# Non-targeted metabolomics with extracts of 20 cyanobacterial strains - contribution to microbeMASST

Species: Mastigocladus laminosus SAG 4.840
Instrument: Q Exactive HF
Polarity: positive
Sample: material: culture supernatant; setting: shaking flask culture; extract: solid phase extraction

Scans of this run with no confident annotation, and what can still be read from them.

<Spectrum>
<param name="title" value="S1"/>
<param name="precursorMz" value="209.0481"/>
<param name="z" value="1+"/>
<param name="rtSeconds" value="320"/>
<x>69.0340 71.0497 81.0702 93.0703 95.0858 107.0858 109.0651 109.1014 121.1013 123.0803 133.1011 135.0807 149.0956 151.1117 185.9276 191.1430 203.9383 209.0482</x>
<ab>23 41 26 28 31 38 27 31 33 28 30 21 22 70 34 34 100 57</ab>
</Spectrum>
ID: Likely inorganic or metal-containing ion. This scan alone may not settle the call. Confidence 0.78.

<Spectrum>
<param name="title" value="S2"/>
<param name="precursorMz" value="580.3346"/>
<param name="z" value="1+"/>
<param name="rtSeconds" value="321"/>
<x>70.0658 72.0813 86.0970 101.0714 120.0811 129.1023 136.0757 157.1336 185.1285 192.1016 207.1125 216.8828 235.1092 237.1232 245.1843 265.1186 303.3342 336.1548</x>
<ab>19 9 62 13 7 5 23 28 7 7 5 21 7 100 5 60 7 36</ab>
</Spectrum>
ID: Ion C28H46N5O8+, likely [M+H]+ of C28H45N5O8; structure open. This scan alone may not settle the call. Confidence 0.88.
Peaks:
- 70.0658: C4H8N+
- 72.0813: C4H10N+
- 86.0970: C5H12N+
- 101.0714: C4H9N2O+
- 120.0811: C8H10N+
- 129.1023: C6H13N2O+
- 136.0757: C8H10NO+
- 157.1336: C8H17N2O+
- 185.1285: C9H17N2O2+
- 192.1016: C11H14NO2+
- 207.1125: C11H15N2O2+
- 235.1092: C12H15N2O3+
- 237.1232: C12H17N2O3+
- 265.1186: C13H17N2O4+

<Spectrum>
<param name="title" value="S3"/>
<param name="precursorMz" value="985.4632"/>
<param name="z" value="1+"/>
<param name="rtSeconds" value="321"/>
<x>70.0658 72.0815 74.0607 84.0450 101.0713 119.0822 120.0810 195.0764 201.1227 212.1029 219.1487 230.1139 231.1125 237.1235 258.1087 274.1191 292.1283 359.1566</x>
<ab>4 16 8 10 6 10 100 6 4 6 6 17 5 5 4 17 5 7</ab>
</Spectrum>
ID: Low-mass fragments fit 120.0810 C8H10N+, 119.0822 C4H11N2O2+, 101.0713 C4H9N2O+, 84.0450 C4H6NO+, 74.0607 C3H8NO+. Often a marker: 120.0810 (phenylalanine immonium); isomers are possible.

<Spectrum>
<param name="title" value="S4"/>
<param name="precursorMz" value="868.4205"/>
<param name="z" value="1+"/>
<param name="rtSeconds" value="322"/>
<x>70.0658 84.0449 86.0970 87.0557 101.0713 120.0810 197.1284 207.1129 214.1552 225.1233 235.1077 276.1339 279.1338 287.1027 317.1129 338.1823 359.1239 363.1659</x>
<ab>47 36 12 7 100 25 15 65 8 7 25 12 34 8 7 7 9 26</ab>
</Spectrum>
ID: Low-mass fragments fit 120.0810 C8H10N+, 101.0713 C4H9N2O+, 87.0557 C3H7N2O+, 86.0970 C5H12N+, 84.0449 C4H6NO+, 70.0658 C4H8N+. Often a marker: 120.0810 (phenylalanine immonium), 84.0449 (glutamate or glutamine fragment), 70.0658 (proline immonium); isomers are possible.

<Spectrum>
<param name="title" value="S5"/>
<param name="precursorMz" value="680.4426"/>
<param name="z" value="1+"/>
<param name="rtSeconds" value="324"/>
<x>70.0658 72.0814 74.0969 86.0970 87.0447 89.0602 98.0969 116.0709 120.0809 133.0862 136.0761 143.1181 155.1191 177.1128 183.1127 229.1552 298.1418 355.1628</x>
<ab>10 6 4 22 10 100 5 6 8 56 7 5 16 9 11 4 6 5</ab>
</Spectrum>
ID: Best ion formula, uncertain: C30H66NO15+. Confidence 0.87.
Peaks:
- 87.0447: C4H7O2+
- 89.0602: C4H9O2+
- 133.0862: C6H13O3+
- 177.1128: C8H17O4+

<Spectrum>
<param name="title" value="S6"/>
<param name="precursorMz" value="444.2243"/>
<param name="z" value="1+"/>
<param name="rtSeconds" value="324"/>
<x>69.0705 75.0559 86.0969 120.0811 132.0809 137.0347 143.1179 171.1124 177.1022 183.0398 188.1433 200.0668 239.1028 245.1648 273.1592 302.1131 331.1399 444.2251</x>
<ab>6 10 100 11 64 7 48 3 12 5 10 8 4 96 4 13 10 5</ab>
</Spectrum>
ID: Best ion formula, uncertain: C22H30N5O5+. Confidence 0.73.
Peaks:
- 69.0705: C5H9+
- 75.0559: C2H7N2O+
- 86.0969: C5H12N+
- 120.0811: C8H10N+
- 132.0809: C9H10N+
- 137.0347: C6H5N2O2+
- 143.1179: C7H15N2O+
- 177.1022: C10H13N2O+
- 183.0398: C7H7N2O4+
- 188.1433: C13H18N+
- 200.0668: C7H10N3O4+
- 239.1028: C11H15N2O4+
- 245.1648: C15H21N2O+
- 444.2251: precursor

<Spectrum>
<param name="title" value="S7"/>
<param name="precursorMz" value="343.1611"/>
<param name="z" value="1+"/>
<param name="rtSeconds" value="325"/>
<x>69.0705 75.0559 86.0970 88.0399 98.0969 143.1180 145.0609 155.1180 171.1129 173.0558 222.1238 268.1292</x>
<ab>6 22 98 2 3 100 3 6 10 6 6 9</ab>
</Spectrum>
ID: Best ion formula, uncertain: C14H23N4O6+. Confidence 0.64.
Chance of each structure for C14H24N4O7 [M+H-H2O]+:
- CCC(C)C(NC(=O)CN)C(=O)NC(CC(=O)O)C(=O)NCC(=O)O (in silico), p=0.11
- not listed, p=0.89
Peaks:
- 69.0705: C5H9+
- 75.0559: C2H7N2O+
- 86.0970: C5H12N+
- 143.1180: C7H15N2O+
- 155.1180: C8H15N2O+
- 171.1129: C8H15N2O2+
- 173.0558: C6H9N2O4+
- 222.1238: C11H16N3O2+
- 268.1292: C12H18N3O4+ loss of C2H5NO2

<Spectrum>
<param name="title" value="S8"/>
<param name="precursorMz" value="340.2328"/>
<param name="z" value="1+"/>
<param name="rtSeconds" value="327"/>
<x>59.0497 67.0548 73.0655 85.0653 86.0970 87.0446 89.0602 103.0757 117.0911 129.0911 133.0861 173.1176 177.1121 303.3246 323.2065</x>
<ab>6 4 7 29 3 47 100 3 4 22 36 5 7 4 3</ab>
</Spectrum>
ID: Tentatively C=CCOCCOCCOCCOCCOCCOCCO (C15H30O7, [M+NH4]+). Class: Organooxygen compounds. Confidence 0.55.
Chance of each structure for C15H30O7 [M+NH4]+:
- C=CCOCCOCCOCCOCCOCCOCCO, p=0.55
- C=C(C)OCCOCCOCCOCCOCCOCCO, p=0.04
- not listed, p=0.41
Peaks:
- 59.0497: C3H7O+
- 67.0548: C5H7+
- 73.0655: C4H9O+
- 85.0653: C5H9O+
- 87.0446: C4H7O2+
- 89.0602: C4H9O2+
- 129.0911: C7H13O2+
- 133.0861: C6H13O3+
- 173.1176: C9H17O3+
- 177.1121: C8H17O4+

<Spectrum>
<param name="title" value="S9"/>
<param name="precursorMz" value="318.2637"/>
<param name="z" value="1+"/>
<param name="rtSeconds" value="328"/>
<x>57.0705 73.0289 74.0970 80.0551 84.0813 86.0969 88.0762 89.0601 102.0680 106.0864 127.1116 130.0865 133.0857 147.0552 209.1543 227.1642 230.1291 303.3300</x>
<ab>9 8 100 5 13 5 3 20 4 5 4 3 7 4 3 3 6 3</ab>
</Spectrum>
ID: Formula candidates: C17H36NO4+, score 0.79. If C17H36NO4+: assigned ions: 73.0289 C3H5O2+, 57.0705 C4H9+.

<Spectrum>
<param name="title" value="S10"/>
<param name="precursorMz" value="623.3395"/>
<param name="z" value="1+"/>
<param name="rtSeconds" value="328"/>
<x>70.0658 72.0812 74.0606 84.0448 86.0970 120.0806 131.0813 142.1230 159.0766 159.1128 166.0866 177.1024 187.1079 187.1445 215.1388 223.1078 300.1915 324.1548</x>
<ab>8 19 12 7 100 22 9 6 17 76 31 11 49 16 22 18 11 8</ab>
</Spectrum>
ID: Low-mass fragments fit 159.1128 C7H15N2O2+, 159.0766 C6H11N2O3+, 142.1230 C8H16NO+, 86.0970 C5H12N+, 84.0448 C4H6NO+, 74.0606 C3H8NO+, 72.0812 C4H10N+, 70.0658 C4H8N+. Often a marker: 86.0970 (leucine or isoleucine immonium); isomers are possible. Formula candidates: C29H47N6O9+, score 0.20.

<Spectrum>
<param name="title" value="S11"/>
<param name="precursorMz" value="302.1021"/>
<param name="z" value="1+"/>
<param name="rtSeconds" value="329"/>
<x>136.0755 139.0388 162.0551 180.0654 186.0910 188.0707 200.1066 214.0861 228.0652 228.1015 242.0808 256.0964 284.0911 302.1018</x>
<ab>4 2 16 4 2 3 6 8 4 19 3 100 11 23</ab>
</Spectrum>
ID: Ion C16H16NO5+, likely [M+H]+ of C16H15NO5; structure open.

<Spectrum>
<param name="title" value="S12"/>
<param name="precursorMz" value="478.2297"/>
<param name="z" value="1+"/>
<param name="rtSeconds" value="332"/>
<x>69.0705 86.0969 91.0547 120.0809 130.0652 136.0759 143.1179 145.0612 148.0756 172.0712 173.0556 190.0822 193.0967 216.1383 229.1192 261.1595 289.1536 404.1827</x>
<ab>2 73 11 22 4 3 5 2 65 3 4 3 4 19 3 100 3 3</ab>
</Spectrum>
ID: Low-mass fragments fit 148.0756 C9H10NO+, 120.0809 C8H10N+, 91.0547 C7H7+, 86.0969 C5H12N+. Often a marker: 120.0809 (phenylalanine immonium), 86.0969 (leucine or isoleucine immonium); isomers are possible.

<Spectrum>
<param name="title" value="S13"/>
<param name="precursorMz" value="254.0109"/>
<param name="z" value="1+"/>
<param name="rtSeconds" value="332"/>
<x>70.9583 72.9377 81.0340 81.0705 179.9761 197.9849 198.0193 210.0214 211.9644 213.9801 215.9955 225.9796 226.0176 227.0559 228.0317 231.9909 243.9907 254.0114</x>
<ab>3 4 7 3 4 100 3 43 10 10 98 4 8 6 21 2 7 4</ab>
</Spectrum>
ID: Probably not a sample metabolite as such: iron adduct ion, FeC9H12NO4+. Confidence 0.82.

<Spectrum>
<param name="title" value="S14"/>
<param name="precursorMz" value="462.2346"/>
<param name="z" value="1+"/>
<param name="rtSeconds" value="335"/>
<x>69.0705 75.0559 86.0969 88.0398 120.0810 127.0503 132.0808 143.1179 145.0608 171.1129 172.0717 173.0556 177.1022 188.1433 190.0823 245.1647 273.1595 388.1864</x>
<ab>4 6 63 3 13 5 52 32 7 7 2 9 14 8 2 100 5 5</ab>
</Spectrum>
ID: Best ion formula, uncertain: C22H32N5O6+. Confidence 0.66.
Peaks:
- 75.0559: C2H7N2O+
- 86.0969: C5H12N+
- 120.0810: C8H10N+
- 127.0503: C5H7N2O2+
- 132.0808: C9H10N+
- 143.1179: C7H15N2O+
- 145.0608: C5H9N2O3+
- 171.1129: C8H15N2O2+
- 173.0556: C6H9N2O4+
- 177.1022: C10H13N2O+
- 188.1433: C13H18N+
- 245.1647: C15H21N2O+
- 273.1595: C16H21N2O2+

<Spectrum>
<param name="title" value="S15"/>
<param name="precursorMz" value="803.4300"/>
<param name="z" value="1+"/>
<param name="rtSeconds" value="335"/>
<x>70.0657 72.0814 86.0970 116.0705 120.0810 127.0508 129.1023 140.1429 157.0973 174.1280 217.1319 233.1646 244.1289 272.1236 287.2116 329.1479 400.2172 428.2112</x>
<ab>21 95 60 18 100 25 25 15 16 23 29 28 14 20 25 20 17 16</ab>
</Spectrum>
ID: Low-mass fragments fit 174.1280 C12H16N+, 157.0973 C7H13N2O2+, 129.1023 C6H13N2O+, 127.0508 C5H7N2O2+, 120.0810 C8H10N+, 116.0705 C5H10NO2+, 86.0970 C5H12N+, 70.0657 C4H8N+. Often a marker: 120.0810 (phenylalanine immonium), 86.0970 (leucine or isoleucine immonium), 70.0657 (proline immonium); isomers are possible.

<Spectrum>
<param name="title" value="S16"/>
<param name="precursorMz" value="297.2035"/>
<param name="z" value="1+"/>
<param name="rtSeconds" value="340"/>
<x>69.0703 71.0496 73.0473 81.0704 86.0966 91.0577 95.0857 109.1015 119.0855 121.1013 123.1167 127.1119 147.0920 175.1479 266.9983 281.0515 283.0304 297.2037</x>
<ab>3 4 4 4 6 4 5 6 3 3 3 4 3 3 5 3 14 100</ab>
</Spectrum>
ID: Low-mass fragments fit 147.0920 C9H11N2+, 127.1119 C8H15O+, 95.0857 C7H11+, 86.0966 C5H12N+, 81.0704 C6H9+, 71.0496 C4H7O+, 69.0703 C5H9+. Often a marker: 86.0966 (leucine or isoleucine immonium); isomers are possible.

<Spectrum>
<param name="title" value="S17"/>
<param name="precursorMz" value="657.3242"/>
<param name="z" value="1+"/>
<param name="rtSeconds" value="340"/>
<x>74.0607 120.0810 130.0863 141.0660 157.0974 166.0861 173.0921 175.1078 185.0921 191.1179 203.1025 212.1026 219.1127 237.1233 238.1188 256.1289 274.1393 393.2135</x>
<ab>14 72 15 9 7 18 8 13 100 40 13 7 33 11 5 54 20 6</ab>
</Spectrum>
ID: Low-mass fragments fit 173.0921 C7H13N2O3+, 157.0974 C7H13N2O2+, 141.0660 C6H9N2O2+, 130.0863 C6H12NO2+, 120.0810 C8H10N+, 74.0607 C3H8NO+. Often a marker: 120.0810 (phenylalanine immonium); isomers are possible.

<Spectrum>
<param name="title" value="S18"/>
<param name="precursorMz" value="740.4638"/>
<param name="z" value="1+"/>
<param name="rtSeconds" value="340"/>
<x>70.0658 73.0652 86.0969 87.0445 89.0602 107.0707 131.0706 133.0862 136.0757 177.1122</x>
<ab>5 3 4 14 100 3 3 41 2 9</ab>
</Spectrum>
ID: [M+NH4]+ of C32H66O17, probably HO-PEG16-OH, OCCOCCOCCOCCOCCOCCOCCOCCOCCOCCOCCOCCOCCOCCOCCOCCO. Class: Organooxygen compounds. Confidence 0.83.
Chance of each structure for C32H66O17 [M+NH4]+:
- HO-PEG16-OH, OCCOCCOCCOCCOCCOCCOCCOCCOCCOCCOCCOCCOCCOCCOCCOCCO, p=0.83
- not listed, p=0.17
Peaks:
- 87.0445: C4H7O2+
- 89.0602: C4H9O2+ (piece *CCOCCO)
- 133.0862: C6H13O3+ (piece *CCOCCOCCO)
- 177.1122: C8H17O4+ (piece *CCOCCOCCOCCO)

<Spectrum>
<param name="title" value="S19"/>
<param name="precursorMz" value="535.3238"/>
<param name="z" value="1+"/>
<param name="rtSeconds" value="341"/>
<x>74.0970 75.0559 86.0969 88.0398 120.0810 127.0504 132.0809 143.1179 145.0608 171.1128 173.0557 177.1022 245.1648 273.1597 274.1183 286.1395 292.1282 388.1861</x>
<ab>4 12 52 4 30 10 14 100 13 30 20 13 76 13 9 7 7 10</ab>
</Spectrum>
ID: Low-mass fragments fit 173.0557 C6H9N2O4+, 171.1128 C8H15N2O2+, 145.0608 C5H9N2O3+, 143.1179 C7H15N2O+, 132.0809 C9H10N+, 127.0504 C5H7N2O2+, 120.0810 C8H10N+, 86.0969 C5H12N+, 75.0559 C2H7N2O+. Often a marker: 120.0810 (phenylalanine immonium), 86.0969 (leucine or isoleucine immonium); isomers are possible. Formula candidates: C26H43N6O6+, score 0.14.

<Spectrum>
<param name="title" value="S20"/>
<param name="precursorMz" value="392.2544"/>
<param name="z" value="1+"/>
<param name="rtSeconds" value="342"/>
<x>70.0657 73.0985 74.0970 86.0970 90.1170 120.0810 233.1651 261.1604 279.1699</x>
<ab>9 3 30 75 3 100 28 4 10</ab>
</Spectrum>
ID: Tentatively Phe-Leu-Leu, CC(C)CC(NC(=O)C(CC(C)C)NC(=O)C(N)Cc1ccccc1)C(=O)O or a related isomer (C21H33N3O4, [M+H]+). Class: Polypeptides. Confidence 0.52.
Peaks:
- 70.0657: C4H8N+
- 74.0970: C4H12N+
- 86.0970: C5H12N+
- 120.0810: C8H10N+
- 233.1651: C14H21N2O+

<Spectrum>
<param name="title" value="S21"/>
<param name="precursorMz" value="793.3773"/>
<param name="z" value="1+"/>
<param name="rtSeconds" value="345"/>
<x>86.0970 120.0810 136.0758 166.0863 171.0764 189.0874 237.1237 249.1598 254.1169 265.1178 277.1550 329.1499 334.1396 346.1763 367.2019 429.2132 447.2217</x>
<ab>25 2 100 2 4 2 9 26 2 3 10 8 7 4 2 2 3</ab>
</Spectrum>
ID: Low-mass fragments fit 136.0758 C8H10NO+, 86.0970 C5H12N+. Often a marker: 136.0758 (tyrosine immonium), 86.0970 (leucine or isoleucine immonium); isomers are possible.

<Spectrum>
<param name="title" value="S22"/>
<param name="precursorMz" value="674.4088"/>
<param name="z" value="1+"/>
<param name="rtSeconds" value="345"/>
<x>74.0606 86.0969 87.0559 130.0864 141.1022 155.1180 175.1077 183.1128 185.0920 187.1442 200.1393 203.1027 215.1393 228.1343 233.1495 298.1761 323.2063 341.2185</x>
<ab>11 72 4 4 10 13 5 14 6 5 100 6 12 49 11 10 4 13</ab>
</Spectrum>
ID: Low-mass fragments fit 155.1180 C8H15N2O+, 141.1022 C7H13N2O+, 86.0969 C5H12N+, 74.0606 C3H8NO+. Often a marker: 86.0969 (leucine or isoleucine immonium); isomers are possible.

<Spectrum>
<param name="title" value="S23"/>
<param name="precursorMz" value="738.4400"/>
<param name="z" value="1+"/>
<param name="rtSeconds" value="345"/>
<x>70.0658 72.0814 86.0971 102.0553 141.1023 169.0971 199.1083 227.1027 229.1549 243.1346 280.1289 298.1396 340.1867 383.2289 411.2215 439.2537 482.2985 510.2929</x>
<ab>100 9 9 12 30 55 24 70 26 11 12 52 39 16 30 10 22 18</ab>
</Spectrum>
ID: Low-mass fragments fit 169.0971 C8H13N2O2+, 141.1023 C7H13N2O+, 102.0553 C4H8NO2+, 86.0971 C5H12N+, 72.0814 C4H10N+, 70.0658 C4H8N+. Often a marker: 70.0658 (proline immonium); isomers are possible.

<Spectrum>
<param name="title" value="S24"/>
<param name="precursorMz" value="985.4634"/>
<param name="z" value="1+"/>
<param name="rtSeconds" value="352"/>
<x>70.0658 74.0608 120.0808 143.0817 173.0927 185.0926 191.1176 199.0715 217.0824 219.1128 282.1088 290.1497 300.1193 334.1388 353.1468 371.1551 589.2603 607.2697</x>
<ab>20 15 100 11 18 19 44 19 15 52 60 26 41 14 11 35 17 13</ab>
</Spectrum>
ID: Low-mass fragments fit 173.0927 C7H13N2O3+, 143.0817 C6H11N2O2+, 120.0808 C8H10N+. Often a marker: 120.0808 (phenylalanine immonium); isomers are possible.

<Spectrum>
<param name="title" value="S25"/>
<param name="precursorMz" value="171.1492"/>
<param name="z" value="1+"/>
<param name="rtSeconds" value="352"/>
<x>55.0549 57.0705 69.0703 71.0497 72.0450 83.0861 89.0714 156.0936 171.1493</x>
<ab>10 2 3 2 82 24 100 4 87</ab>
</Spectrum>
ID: Ion C9H19N2O+, likely [M+H]+ of C9H18N2O; structure open. Confidence 0.90.
Chance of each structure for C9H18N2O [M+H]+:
- 3-Cyclohexyl-1,1-dimethylurea, CN(C)C(=O)NC1CCCCC1, p=0.28
- not listed, p=0.72
Peaks:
- 55.0549: C4H7+
- 72.0450: C3H6NO+ loss of C6H13N
- 83.0861: C6H11+ loss of C3H8N2O
- 89.0714: C3H9N2O+ loss of C6H10
- 171.1493: precursor
